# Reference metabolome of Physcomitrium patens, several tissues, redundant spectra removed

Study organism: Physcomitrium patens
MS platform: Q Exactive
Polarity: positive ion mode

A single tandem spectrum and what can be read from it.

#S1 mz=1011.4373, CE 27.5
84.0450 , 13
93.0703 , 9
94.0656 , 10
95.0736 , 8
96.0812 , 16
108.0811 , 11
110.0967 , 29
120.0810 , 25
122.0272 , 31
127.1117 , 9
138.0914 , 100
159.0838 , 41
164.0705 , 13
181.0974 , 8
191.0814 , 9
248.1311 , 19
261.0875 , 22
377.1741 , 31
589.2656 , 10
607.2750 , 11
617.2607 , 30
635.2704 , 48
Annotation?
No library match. No confident formula. Low-mass fragments fit 138.0914 C8H12NO+, 127.1117 C8H15O+, 120.0810 C8H10N+, 110.0967 C7H12N+, 108.0811 C7H10N+, 96.0812 C6H10N+, 94.0656 C6H8N+, 93.0703 C7H9+, 84.0450 C4H6NO+. Possible markers: 120.0810 (phenylalanine immonium).
